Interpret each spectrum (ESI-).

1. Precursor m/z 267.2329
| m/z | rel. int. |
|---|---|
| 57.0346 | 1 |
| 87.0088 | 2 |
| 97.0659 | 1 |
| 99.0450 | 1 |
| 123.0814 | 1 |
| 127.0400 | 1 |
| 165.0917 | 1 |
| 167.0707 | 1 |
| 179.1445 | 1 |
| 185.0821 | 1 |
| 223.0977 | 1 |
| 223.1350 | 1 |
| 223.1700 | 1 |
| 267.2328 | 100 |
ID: Likely formula C17H32O2 ([M-H]-, ion C17H31O2-). Elutes at 27.4 min. CE 30.

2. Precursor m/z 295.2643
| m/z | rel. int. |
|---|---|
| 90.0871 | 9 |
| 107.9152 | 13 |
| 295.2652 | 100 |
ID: Tentative composition C19H35O2-. A better scan would help confirm this. The spectrum may be mixed. Elutes at 27.4 min. CE 30.

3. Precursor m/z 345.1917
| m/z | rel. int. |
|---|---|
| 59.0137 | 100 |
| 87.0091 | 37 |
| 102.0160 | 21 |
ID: Tentative composition C17H29O7-. The spectrum may be mixed. Elutes at 27.4 min. CE 30.
Peak formulas, by exact mass: 87.0091 C3H3O3- | 59.0137 C2H3O2-

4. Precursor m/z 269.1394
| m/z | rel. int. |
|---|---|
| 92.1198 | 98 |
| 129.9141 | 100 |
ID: Tentative composition C14H21O5-. Another ion of the same compound would help confirm this. The spectrum may be mixed. Elutes at 27.4 min. CE 30.

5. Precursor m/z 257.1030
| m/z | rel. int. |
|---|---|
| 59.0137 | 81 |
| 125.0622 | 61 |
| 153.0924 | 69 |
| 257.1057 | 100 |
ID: Likely formula C12H18O6 ([M-H]-, ion C12H17O6-). The spectrum may be mixed. Elutes at 27.4 min. CE 30.
Peak formulas, by exact mass: 257.1057 C12H17O6- (precursor) | 153.0924 C9H13O2- | 59.0137 C2H3O2-
Possible structures for C12H18O6 [M-H]- (probability): 6-acetyloxy-2-ethoxycarbonyl-2-methylhex-4-enoic acid, CCOC(=O)C(C)(CC=CCOC(C)=O)C(=O)O 8% | 2-(2-acetyloxyethyl)cyclohexane-1,4-dicarboxylic acid, CC(=O)OCCC1CC(C(=O)O)CCC1C(=O)O 6% | 6-acetyloxy-2-ethoxycarbonyl-2-methylhex-3-enoic acid, CCOC(=O)C(C)(C=CCCOC(C)=O)C(=O)O 3% | none of these 83%

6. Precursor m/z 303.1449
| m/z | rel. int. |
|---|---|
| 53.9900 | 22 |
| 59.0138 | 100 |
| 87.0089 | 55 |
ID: Tentative composition C14H23O7-. The spectrum may be mixed. Elutes at 27.4 min. CE 30.
Peak formulas, by exact mass: 87.0089 C3H3O3- | 59.0138 C2H3O2-

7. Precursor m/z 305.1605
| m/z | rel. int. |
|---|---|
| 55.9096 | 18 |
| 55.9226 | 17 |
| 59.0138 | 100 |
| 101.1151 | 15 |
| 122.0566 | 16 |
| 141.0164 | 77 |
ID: The ion is C14H25O7-. Another ion of the same compound would help confirm this. Much of the strong signal is not assigned to this ion. The spectrum may be mixed. Elutes at 27.4 min. CE 30.

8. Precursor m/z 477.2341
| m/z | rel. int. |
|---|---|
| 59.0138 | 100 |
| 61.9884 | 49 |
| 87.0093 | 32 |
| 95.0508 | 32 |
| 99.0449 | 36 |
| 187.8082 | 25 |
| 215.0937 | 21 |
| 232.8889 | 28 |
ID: Tentative composition C22H37O11-. A better scan would help confirm this. The spectrum may be mixed. Elutes at 27.4 min. CE 30.
Peak formulas, by exact mass: 99.0449 C5H7O2- | 95.0508 C6H7O- | 87.0093 C3H3O3- | 59.0138 C2H3O2-

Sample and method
Species: Caenorhabditis elegans
Acquired on: Thermo Orbitrap ID-X Tribrid
Material: whole worms (day 1 adults)
Time: day 1 adult
Genotype: osm-8(dr170) mutant
Method: negative mode lipidomics, C18
Medium: NGM plates with OP50, 51 mM NaCl
Sample: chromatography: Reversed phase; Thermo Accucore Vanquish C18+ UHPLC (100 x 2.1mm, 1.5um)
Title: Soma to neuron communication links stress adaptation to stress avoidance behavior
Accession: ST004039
